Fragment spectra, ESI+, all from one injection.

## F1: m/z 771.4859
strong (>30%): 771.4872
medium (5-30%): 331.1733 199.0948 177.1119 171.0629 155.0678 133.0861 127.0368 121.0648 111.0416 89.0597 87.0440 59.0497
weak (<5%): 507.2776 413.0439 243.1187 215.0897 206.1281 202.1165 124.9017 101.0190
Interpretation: C39H72NaO13+; most likely C39H72O13 as [M+Na]+. No structure assigned. A better scan would help confirm this. Eluted at 6.8 min.
Chance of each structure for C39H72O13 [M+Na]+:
CCCCCCC(C)(C)c1ccc(OCCOCCOCCOCCOCCOCCOCCOCCOCCOCCOCCOCCO)cc1: 11%
CCCCCCCCCc1ccc(OCCOCCOCCOCCOCCOCCOCCOCCOCCOCCOCCOCCO)cc1: 9%
other: 80%

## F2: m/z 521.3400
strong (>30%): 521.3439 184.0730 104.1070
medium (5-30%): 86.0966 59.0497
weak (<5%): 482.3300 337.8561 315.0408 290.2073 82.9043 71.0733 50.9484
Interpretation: By mass alone: 104.1070 C5H14NO+, 86.0966 C5H12N+, 59.0497 C3H7O+. Formula candidates: C29H49N2O4S+, score 0.21. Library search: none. Eluted at 7.2 min.

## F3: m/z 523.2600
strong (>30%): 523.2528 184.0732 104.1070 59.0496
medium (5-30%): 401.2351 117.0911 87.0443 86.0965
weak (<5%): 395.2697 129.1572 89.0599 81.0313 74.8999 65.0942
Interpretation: By mass alone: 104.1070 C5H14NO+, 86.0965 C5H12N+, 59.0496 C3H7O+. Formula candidates: C28H40N2NaO4S+, score 0.11; C33H35N2O4+, score 0.09. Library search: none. Eluted at 7.4 min.

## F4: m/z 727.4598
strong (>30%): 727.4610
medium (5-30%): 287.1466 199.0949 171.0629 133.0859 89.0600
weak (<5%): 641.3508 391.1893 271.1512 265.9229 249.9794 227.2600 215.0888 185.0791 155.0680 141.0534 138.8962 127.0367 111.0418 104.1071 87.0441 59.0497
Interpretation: Best ion formula, uncertain: C37H68NaO12+. A better scan would help confirm this. Eluted at 6.9 min.
Chance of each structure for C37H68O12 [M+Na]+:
CCCCCCCCCc1ccc(OCCOCCOCCOCCOCCOCCOCCOCCOCCOCCOCCO)cc1: 27%
other: 73%

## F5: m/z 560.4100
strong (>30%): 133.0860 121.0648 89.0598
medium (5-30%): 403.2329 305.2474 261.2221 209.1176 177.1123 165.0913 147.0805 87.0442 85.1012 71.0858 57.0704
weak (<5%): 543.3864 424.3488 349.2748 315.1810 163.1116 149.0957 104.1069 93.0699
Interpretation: By mass alone: 133.0860 C6H13O3+, 121.0648 C8H9O+, 89.0598 C4H9O2+. Formula: undetermined. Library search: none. Eluted at 7.1 min.

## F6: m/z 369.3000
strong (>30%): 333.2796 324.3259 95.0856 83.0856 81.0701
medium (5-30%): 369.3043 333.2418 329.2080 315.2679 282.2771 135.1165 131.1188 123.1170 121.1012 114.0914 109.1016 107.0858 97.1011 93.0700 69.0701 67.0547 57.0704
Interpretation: Precursor loses 2 H2O to 333.2796. Fragment formulas: 333.2796 C22H37O2+, 95.0856 C7H11+, 83.0856 C6H11+, 81.0701 C6H9+. The ion is C22H41O4+. Eluted at 7.7 min.

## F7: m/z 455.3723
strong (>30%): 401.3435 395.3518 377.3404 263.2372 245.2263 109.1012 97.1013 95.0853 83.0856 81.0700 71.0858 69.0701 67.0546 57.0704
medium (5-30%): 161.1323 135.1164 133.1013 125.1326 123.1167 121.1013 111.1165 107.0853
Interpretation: Precursor loses C2H4O2 to 395.3518. Peaks explained: 395.3518 C25H47O3+, 377.3404 C25H45O2+. Best ion formula, uncertain: C27H51O5+. Eluted at 8.0 min.

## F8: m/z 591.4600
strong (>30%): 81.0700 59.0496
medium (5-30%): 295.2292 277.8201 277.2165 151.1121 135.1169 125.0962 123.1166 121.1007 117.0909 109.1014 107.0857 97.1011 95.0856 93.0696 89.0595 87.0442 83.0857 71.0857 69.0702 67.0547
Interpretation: Main product ions: 109.1014 C8H13+, 97.1011 C7H13+, 95.0856 C7H11+, 81.0700 C6H9+, 67.0547 C5H7+, 59.0496 C3H7O+. Best ion formula, uncertain: C36H63O6+. Eluted at 8.1 min.

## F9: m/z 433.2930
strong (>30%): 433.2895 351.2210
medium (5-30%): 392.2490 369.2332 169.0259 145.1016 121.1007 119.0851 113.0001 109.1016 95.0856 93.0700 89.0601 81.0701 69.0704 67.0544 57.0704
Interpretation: By mass alone: 95.0856 C7H11+, 81.0701 C6H9+, 69.0704 C5H9+. Formula: undetermined. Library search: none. Eluted at 7.3 min.

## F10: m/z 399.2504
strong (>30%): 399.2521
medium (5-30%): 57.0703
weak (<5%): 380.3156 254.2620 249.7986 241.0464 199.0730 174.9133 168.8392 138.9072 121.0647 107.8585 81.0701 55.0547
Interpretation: Peaks explained: 199.0730 C6H16O5P+, 121.0647 C8H9O+, 81.0701 C6H9+, 57.0703 C4H9+, 55.0547 C4H7+. Tentatively Tri(butoxyethyl)phosphate, CCCCOCCOP(=O)(OCCOCCCC)OCCOCCCC (C18H39O7P, [M+H]+). Class: Organic phosphoric acids and derivatives. Eluted at 7.1 min.
Chance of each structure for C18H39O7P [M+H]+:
Tri(butoxyethyl)phosphate, CCCCOCCOP(=O)(OCCOCCCC)OCCOCCCC: 64%
tris[2-(2-methylpropoxy)ethyl] phosphate, CC(C)COCCOP(=O)(OCCOCC(C)C)OCCOCC(C)C: 4%
other: 32%

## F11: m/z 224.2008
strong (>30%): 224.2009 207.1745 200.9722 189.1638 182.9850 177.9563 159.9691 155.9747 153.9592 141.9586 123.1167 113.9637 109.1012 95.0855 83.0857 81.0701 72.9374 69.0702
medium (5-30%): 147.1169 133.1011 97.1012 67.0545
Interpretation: Precursor loses NH3 to 207.1745, H2O + NH3 to 189.1638. Best ion formula, uncertain: C14H26NO+. Eluted at 7.3 min.

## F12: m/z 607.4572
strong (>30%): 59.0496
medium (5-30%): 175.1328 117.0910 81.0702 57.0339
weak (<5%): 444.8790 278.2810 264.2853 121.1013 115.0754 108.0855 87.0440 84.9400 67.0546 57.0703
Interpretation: By mass alone: 117.0910 C6H13O2+, 59.0496 C3H7O+, 57.0339 C3H5O+. Formula candidates: C36H63O7+, score 0.82. The first would be C36H62O7 as [M+H]+. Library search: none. Eluted at 8.1 min.

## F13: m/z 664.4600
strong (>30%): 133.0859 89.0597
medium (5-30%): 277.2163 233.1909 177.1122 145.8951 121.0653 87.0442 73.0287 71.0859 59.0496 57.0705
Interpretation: Fragment formulas: 133.0859 C6H13O3+, 89.0597 C4H9O2+, 59.0496 C3H7O+. Tentatively Oxtoxynol-10, CC(C)(C)CC(C)(C)c1ccc(OCCOCCOCCOCCOCCOCCOCCOCCOCCOCCO)cc1 (C34H62O11, [M+NH4]+). Class: Benzene and substituted derivatives. Eluted at 6.6 min.
Chance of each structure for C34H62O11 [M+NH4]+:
Oxtoxynol-10, CC(C)(C)CC(C)(C)c1ccc(OCCOCCOCCOCCOCCOCCOCCOCCOCCOCCO)cc1: 54%
other: 46%

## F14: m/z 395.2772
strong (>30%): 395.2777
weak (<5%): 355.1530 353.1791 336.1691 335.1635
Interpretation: Best ion formula, uncertain: C21H40NaO5+. This ion alone may not settle the call. Eluted at 6.6 min.

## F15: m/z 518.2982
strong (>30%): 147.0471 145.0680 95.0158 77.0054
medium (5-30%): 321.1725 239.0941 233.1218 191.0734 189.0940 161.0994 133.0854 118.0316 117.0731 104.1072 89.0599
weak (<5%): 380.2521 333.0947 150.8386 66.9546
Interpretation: By mass alone: 104.1072 C5H14NO+, 89.0599 C4H9O2+. Formula: undetermined. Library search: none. Eluted at 7.4 min.

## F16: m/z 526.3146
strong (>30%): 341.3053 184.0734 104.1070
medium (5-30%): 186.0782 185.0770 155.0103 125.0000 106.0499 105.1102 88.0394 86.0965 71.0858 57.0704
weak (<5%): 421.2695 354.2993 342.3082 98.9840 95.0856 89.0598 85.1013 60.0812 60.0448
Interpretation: Fragment formulas: 184.0734 C5H15NO4P+, 104.1070 C5H14NO+. A weak lead: LPS 18:0, C24H48NO9P, [M+H]+. Eluted at 6.8 min.

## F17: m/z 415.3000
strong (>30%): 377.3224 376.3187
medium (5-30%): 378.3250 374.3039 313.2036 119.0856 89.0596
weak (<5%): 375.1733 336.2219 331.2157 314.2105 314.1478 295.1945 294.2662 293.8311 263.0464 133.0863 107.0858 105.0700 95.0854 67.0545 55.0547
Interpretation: By mass alone: 119.0856 C9H11+, 89.0596 C4H9O2+. Formula: undetermined. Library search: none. Eluted at 7.7 min.

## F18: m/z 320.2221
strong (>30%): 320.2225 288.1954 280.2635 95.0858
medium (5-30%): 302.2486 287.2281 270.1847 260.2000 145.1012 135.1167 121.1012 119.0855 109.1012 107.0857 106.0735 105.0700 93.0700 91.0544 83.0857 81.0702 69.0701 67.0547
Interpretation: Precursor loses CH4O to 288.1954, C2H4O2 to 260.2000. By mass alone: 95.0858 C7H11+, 81.0702 C6H9+, 67.0547 C5H7+. Formula: undetermined. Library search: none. Eluted at 7.5 min.

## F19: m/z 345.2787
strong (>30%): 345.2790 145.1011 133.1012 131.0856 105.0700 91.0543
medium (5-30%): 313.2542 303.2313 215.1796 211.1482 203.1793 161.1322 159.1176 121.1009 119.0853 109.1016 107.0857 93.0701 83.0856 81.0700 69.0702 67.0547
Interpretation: Precursor loses C3H6 to 303.2313. Fragments: 145.1011 C11H13+, 131.0856 C10H11+, 105.0700 C8H9+. A weak lead: FA 22:4;O methyl ester, C23H38O3, [M+H-H2O]+. Eluted at 8.0 min.

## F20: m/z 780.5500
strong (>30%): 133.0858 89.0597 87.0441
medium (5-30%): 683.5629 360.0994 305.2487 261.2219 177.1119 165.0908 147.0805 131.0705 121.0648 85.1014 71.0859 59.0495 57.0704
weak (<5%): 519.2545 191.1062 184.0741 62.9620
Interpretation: Fragment formulas: 133.0858 C6H13O3+, 89.0597 C4H9O2+, 87.0441 C4H7O2+, 71.0859 C5H11+. C40H78NO13+; most likely C40H74O13 as [M+NH4]+. No structure assigned. Eluted at 7.1 min.
Chance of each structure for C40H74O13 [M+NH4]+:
CCCCCCCCCCc1ccc(OCCOCCOCCOCCOCCOCCOCCOCCOCCOCCOCCOCCO)cc1 (in silico): 13%
other: 87%

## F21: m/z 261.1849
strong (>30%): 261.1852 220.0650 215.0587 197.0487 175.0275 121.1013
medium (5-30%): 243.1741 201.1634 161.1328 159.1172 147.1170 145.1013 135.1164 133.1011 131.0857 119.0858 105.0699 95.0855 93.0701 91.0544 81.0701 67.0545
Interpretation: Precursor loses H2O to 243.1741, C2H4O2 to 201.1634. Peaks explained: 145.1013 C11H13+, 121.1013 C9H13+, 105.0699 C8H9+, 81.0701 C6H9+. The ion is C17H25O2+. Eluted at 6.6 min.

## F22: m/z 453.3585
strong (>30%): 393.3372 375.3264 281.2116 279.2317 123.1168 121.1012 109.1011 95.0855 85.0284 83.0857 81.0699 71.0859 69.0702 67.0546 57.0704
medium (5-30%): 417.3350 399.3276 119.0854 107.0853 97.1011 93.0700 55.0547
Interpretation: Precursor loses 3 H2O to 399.3276, C2H4O2 to 393.3372. By mass alone: 95.0855 C7H11+, 85.0284 C4H5O2+, 81.0699 C6H9+. Formula: undetermined. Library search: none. Eluted at 7.6 min.

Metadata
Sample origin: Mus musculus
Instrument: Q Exactive
Sample metadata: health: healthy; extract: methanol-water (4:1); treatment: control (no sleep deprivation); strain: C57BL/6N; material: serum; method: C18 reverse phase, positive mode, Q Exactive
Title: ONR Primary - plasma
Tags: sleep, GNPS, plasma, metabolomics
